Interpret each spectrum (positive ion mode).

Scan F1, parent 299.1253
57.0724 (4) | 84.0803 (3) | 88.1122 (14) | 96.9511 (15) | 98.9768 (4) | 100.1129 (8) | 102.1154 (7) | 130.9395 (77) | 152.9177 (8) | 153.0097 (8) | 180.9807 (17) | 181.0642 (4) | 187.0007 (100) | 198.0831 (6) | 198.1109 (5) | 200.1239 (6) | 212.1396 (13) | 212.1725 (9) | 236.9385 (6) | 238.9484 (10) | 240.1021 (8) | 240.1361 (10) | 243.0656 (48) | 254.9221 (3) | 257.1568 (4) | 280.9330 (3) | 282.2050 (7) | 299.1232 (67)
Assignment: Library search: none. Formula: undetermined. Fragments with one fitting formula: 100.1129 C6H14N+, 88.1122 C5H14N+. It comes off at 0.2 min.

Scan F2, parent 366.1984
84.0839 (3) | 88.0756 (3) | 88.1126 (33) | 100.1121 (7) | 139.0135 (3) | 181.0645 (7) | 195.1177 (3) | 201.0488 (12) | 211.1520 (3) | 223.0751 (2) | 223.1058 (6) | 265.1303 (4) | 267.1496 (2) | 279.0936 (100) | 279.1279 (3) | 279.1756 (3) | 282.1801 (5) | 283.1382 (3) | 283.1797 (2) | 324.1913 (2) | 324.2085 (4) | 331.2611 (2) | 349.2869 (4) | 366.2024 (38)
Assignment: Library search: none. Formula: undetermined. Fragments with one fitting formula: 100.1121 C6H14N+, 88.1126 C5H14N+. It comes off at 0.2 min.

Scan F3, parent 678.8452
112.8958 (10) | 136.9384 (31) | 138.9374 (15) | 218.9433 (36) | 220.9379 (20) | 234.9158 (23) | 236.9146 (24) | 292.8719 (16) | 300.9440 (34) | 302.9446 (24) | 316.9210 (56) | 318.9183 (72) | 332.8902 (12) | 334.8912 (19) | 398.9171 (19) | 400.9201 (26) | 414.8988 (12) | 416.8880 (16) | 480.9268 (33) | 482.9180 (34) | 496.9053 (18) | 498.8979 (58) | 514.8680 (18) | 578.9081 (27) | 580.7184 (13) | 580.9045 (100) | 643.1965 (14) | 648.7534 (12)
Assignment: Likely inorganic or metal-containing ion. It comes off at 0.4 min.

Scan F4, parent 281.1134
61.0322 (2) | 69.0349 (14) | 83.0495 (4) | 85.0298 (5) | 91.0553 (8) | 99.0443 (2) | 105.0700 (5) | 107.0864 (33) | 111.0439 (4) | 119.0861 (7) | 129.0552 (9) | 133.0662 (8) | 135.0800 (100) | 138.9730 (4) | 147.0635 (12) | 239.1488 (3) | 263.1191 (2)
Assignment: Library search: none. Formula: undetermined. Fragments with one fitting formula: 129.0552 C6H9O3+, 119.0861 C9H11+, 107.0864 C8H11+, 105.0700 C8H9+, 91.0553 C7H7+. It comes off at 0.5 min.

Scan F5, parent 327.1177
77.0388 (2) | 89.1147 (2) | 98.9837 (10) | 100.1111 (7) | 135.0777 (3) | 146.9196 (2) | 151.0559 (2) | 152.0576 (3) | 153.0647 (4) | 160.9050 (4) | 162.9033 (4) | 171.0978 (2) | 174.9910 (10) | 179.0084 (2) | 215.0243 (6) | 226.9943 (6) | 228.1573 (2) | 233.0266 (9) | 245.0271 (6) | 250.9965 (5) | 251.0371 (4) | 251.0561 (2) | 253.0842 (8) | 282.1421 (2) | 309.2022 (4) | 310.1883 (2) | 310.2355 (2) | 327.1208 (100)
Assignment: Best ion formula, uncertain: C14H19N2O7+. This spectrum alone may not be enough to confirm it. It comes off at 0.5 min.

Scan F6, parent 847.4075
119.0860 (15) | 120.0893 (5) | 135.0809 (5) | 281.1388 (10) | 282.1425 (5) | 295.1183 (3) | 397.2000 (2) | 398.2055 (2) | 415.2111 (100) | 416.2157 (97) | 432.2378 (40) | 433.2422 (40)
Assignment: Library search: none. Formula: undetermined. Fragments with one fitting formula: 135.0809 C9H11O+, 119.0860 C9H11+. It comes off at 0.7 min.

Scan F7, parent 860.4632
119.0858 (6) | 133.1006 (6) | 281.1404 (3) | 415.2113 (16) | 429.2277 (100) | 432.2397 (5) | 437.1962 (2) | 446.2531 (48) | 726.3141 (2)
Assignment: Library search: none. Formula: undetermined. Fragments with one fitting formula: 133.1006 C10H13+, 119.0858 C9H11+. It comes off at 0.8 min.

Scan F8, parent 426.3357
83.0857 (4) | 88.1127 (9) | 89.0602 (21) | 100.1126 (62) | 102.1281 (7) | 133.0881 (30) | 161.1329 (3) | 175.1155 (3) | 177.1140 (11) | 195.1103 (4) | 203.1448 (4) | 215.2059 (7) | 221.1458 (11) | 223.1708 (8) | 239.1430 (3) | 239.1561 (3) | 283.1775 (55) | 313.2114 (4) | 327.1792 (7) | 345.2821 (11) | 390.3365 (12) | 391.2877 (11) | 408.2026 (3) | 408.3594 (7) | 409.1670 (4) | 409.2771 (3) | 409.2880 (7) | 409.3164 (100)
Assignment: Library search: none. Formula: undetermined. Fragments with one fitting formula: 102.1281 C6H16N+, 100.1126 C6H14N+, 89.0602 C4H9O2+, 88.1127 C5H14N+. Often a marker: 89.0602 (polyethylene glycol unit); isomers are possible. It comes off at 0.8 min.

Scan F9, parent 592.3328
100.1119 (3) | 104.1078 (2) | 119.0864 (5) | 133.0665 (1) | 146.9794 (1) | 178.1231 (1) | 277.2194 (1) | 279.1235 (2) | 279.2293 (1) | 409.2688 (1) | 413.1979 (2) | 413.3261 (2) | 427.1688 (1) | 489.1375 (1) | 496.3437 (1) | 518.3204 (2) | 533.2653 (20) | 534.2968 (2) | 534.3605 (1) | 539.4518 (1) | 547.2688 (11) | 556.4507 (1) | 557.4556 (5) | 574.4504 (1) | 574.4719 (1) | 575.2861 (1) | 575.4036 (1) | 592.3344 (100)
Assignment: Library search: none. Formula: undetermined. Fragments with one fitting formula: 119.0864 C9H11+, 104.1078 C5H14NO+, 100.1119 C6H14N+. It comes off at 1.5 min.

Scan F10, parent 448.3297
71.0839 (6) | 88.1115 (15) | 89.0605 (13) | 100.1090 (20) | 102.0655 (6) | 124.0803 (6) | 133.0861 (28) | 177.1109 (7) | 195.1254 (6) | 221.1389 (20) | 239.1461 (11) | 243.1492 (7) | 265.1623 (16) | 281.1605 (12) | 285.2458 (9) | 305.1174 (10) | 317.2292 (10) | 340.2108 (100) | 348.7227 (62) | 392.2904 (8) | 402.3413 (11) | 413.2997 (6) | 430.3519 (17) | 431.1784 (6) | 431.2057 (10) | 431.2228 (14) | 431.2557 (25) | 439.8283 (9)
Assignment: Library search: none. Formula: undetermined. Fragments with one fitting formula: 102.0655 C3H8N3O+, 89.0605 C4H9O2+, 88.1115 C5H14N+. It comes off at 1.7 min.

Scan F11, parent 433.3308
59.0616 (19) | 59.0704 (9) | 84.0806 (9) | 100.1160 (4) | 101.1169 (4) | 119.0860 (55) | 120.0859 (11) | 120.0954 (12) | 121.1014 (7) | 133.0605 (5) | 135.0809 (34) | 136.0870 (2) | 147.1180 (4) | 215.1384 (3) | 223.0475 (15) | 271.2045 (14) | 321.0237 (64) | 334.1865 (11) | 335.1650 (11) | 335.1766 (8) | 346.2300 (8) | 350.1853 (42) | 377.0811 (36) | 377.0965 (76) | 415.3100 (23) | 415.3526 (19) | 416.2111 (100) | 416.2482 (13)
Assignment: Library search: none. Formula: undetermined. Fragments with one fitting formula: 135.0809 C9H11O+, 121.1014 C9H13+, 119.0860 C9H11+, 84.0806 C5H10N+. It comes off at 2.5 min.

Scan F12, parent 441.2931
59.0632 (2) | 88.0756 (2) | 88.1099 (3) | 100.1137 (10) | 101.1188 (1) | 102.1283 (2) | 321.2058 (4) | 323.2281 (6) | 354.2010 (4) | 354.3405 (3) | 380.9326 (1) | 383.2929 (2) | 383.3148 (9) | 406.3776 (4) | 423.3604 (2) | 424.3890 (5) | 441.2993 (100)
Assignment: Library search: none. Formula: undetermined. Fragments with one fitting formula: 102.1283 C6H16N+, 88.0756 C4H10NO+. It comes off at 3.4 min.

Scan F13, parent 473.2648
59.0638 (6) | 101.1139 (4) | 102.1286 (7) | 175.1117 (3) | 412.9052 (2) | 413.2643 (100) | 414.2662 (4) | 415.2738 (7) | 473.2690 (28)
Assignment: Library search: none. Ranked ion formulas (unconfirmed): C26H37N2O6+ (77% of fragment height). Fragments with one fitting formula: 102.1286 C6H16N+. It comes off at 4.1 min.

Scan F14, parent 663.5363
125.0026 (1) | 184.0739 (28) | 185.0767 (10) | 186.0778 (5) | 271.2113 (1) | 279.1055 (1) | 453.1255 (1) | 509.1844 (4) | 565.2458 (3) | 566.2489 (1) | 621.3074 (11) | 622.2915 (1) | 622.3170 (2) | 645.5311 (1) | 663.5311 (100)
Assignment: Best ion formula, uncertain: C36H74N2O6P+. The selected precursor is its M+2 isotope peak. It comes off at 4.7 min.

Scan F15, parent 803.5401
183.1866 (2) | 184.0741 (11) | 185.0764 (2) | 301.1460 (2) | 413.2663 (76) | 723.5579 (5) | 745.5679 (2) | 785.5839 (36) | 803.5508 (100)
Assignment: Best ion formula, uncertain: C48H76NaO8+. It comes off at 5.0 min.
Fragment ions: 184.0741 C9H12O4+•; 413.2663 C24H38NaO4+; 803.5508 precursor

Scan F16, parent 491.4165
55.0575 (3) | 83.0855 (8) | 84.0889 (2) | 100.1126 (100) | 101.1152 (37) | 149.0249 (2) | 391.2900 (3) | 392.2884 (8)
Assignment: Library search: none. Formula: undetermined. Fragments with one fitting formula: 100.1126 C6H14N+, 83.0855 C6H11+. It comes off at 5.4 min.

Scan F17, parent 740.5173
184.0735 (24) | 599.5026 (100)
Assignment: Best ion formula, uncertain: C39H76NNaO8P+. It comes off at 6.1 min.
Fragment ions: 599.5026 C37H68NaO4+

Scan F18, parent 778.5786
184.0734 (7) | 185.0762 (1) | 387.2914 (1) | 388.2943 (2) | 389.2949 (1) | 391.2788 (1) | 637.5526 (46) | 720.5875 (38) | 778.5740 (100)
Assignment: The ion is C45H81NO7P+. It comes off at 6.9 min.

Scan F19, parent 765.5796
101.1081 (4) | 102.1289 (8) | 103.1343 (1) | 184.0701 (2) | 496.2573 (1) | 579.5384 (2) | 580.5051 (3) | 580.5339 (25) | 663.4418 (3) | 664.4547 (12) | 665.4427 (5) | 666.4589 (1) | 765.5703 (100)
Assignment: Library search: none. Formula: undetermined. Fragments with one fitting formula: 102.1289 C6H16N+, 101.1081 C5H13N2+. It comes off at 7.6 min.

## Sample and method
Sample origin: Homo sapiens
Study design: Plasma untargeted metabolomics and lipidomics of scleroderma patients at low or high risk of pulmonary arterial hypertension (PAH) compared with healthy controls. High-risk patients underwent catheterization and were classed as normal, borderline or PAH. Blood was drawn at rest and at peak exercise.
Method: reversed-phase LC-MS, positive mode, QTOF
Clinical group: scleroderma, low risk of PAH
Material: plasma
Treatment: peak exercise
Data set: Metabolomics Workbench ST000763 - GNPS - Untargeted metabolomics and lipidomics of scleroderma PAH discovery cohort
